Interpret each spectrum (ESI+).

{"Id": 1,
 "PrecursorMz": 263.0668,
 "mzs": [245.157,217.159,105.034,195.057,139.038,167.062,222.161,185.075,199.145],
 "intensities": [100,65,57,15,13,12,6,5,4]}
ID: Tentative composition C15H12NaO3+. Another ion of the same compound would help confirm this. RT = 20.1 min

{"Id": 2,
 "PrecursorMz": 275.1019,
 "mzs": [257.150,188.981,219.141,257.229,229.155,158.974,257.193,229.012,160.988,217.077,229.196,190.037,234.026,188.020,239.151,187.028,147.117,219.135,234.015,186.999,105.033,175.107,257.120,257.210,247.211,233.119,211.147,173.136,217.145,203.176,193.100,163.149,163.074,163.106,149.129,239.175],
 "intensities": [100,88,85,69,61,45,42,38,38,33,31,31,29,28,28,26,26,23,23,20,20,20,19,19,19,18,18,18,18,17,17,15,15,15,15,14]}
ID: Tentative composition C17H16NaO2+. Another ion of the same compound would help confirm this. RT = 20.2 min

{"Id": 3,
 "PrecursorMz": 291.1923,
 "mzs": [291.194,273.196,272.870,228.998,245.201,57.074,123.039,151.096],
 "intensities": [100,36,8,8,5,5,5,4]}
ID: Tentative composition C16H28NaO3+. Another ion of the same compound would help confirm this. RT = 20.3 min

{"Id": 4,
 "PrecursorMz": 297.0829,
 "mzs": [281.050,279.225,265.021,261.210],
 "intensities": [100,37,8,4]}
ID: Likely siloxane background ion. RT = 20.3 min

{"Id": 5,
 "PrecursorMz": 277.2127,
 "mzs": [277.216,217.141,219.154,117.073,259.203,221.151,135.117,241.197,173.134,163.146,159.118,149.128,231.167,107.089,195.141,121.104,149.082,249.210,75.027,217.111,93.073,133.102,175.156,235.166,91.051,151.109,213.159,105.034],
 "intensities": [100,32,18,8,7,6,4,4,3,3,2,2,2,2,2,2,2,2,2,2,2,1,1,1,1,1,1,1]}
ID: Tentative composition C18H29O2+. A better scan would help confirm this. RT = 20.2 min

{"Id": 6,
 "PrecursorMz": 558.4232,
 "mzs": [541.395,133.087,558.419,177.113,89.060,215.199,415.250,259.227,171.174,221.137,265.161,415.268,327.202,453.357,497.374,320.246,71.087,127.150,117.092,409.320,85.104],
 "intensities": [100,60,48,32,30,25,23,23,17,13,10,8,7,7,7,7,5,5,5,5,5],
 "ion": ["C27H57O10+ (NH3 lost)","C6H13O3+","precursor","C8H17O4+","C4H9O2+","C13H27O2+","","C15H31O3+","C11H23O+","","C19H21O+","","C14H31O8+","","C25H53O9+ (C2H7NO lost)","","C5H11+","C9H19+","C6H13O2+","C21H45O7+",""]}
ID: [M+NH4]+ of C27H56O10; best candidate, uncertain: CCCCCCCCCOCCOCCOCCOCCOCCOCCOCCOCCOCCO. Likely class: Organooxygen compounds. RT = 20.1 min.
Possible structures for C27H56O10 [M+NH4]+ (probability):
  CCCCCCCCCOCCOCCOCCOCCOCCOCCOCCOCCOCCO 51%
  not listed 49%

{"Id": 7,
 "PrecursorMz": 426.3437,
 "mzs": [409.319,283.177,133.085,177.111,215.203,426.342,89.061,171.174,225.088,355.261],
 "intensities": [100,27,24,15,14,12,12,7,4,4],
 "ion": ["C21H45O7+ (NH3 lost)","C12H27O7+","C6H13O3+","C8H17O4+","C13H27O2+","precursor","C4H9O2+","C11H23O+","",""]}
ID: [M+NH4]+ of C21H44O7; best candidate, uncertain: CCCCCCCCCOCCOCCOCCOCCOCCOCCO. Likely class: Organooxygen compounds. RT = 20.1 min.
Possible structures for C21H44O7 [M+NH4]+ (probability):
  CCCCCCCCCOCCOCCOCCOCCOCCOCCO 50%
  not listed 50%

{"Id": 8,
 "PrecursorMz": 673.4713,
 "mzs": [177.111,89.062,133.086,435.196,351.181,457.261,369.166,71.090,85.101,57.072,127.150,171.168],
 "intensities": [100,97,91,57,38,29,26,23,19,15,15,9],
 "ion": ["C8H17O4+","C4H9O2+","C6H13O3+","","C19H27O6+","","","","C6H13+","","C9H19+",""]}
ID: [M+H]+ of C33H68O13; best candidate, uncertain: CCCCCCCCCOCCOCCOCCOCCOCCOCCOCCOCCOCCOCCOCCOCCO. RT = 20.2 min.
Possible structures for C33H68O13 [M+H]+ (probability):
  CCCCCCCCCOCCOCCOCCOCCOCCOCCOCCOCCOCCOCCOCCOCCO 56%
  not listed 44%

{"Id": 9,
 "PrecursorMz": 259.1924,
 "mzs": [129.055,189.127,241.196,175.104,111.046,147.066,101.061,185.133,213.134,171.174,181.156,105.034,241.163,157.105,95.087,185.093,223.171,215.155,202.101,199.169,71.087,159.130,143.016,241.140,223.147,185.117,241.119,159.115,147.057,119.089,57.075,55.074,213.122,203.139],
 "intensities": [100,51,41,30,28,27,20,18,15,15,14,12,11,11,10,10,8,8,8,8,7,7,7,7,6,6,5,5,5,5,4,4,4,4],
 "ion": ["C6H9O3+","C13H17O+ (CH10O3 lost)","","","C6H7O2+","C6H11O4+","C5H9O2+","","","C11H23O+ (C3H4O3 lost)","","C7H5O+","","","C7H11+","","C14H23O2+ (2 H2O lost)","","","C12H23O2+ (C2H4O2 lost)","C5H11+","","","","","C10H17O3+ (C4H10O lost)","","","","","","","",""]}
ID: Tentatively dibutyladipate, CCCCOC(=O)CCCCC(=O)OCCCC or a related isomer (C14H26O4, [M+H]+). Likely class: Fatty Acyls. RT = 20.3 min.
Possible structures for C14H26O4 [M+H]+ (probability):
  dibutyladipate, CCCCOC(=O)CCCCC(=O)OCCCC 26%
  6-octoxy-6-oxohexanoic acid, CCCCCCCCOC(=O)CCCCC(=O)O 8%
  not listed 66%

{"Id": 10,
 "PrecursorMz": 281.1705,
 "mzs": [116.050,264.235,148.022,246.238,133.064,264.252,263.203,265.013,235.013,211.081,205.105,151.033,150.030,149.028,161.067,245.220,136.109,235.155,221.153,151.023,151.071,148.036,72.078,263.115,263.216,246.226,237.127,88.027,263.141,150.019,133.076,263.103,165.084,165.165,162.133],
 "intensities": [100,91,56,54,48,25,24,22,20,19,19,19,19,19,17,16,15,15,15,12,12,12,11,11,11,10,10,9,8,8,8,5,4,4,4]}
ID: Tentative composition C14H26NaO4+. Another ion of the same compound would help confirm this. RT = 20.3 min

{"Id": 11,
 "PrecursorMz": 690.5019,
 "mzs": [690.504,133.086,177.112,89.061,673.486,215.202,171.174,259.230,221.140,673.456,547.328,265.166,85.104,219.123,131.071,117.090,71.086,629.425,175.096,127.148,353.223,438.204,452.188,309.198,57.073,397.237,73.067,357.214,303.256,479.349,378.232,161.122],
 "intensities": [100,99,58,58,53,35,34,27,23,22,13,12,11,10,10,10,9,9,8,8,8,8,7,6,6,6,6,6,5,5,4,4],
 "ion": ["precursor","C6H13O3+","C8H17O4+","C4H9O2+","","C13H27O2+","C11H23O+","C15H31O3+","C10H21O5+","","","C12H25O6+","","C10H19O5+","C6H11O3+","C6H13O2+","C5H11+","","C8H15O4+","C9H19+","","","","","","","","C15H33O9+","C17H35O4+","","C21H32NO5+",""]}
ID: C33H72NO13+; most likely C33H68O13 as [M+NH4]+. No structure assigned. RT = 20.2 min.
Possible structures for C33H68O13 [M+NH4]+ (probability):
  CCCCCCCCCOCCOCCOCCOCCOCCOCCOCCOCCOCCOCCOCCOCCO 52%
  not listed 48%

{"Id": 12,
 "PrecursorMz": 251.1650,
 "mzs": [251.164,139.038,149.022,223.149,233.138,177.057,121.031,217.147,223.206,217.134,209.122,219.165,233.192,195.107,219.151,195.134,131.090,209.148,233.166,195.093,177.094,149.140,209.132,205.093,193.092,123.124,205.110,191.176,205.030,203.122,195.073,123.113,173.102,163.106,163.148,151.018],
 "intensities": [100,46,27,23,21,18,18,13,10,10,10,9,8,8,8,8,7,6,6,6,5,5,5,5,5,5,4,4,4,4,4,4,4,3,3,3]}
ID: Tentative composition C15H23O3+. A better scan would help confirm this. RT = 20.5 min

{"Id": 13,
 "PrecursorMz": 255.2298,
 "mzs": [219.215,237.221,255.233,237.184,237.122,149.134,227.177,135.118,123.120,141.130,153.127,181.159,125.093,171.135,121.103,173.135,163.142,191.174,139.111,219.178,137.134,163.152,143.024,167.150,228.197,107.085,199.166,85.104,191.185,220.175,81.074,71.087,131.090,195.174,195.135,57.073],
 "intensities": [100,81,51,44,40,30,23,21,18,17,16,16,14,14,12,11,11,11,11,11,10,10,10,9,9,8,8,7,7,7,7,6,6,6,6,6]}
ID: Composition C16H31O2+; not identified further. RT = 20.4 min

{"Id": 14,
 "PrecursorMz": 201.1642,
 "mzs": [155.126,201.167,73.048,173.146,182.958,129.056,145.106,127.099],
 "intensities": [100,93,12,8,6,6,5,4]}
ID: Tentative composition C15H21+. Possibly formed in the source. Much of the strong signal is not assigned to this ion. RT = 19.9 min

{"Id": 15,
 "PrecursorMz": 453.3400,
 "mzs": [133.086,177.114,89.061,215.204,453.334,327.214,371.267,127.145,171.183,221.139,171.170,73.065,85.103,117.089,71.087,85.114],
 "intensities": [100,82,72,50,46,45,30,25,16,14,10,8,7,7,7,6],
 "ion": ["C6H13O3+","C8H17O4+","C4H9O2+","C13H27O2+","","","","","","C10H21O5+","","C4H9O+","C6H13+","","C5H11+",""]}
ID: Tentative composition C23H49O8+. RT = 20.1 min.
Possible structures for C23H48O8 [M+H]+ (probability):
  CCCCCCCCCOCCOCCOCCOCCOCCOCCOCCO 43%
  not listed 57%

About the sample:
MS platform: TripleTOF 5600
Preparation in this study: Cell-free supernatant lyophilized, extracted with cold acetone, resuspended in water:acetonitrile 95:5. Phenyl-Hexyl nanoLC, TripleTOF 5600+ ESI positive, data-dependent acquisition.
Material: culture medium
Treatment: 1 M NaCl (optimal)
Method: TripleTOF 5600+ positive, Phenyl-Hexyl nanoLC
Run type: medium control
Title: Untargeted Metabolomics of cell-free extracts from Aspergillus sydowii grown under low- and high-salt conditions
Keywords: untargeted metabolomics, exometabolome, aspergillus
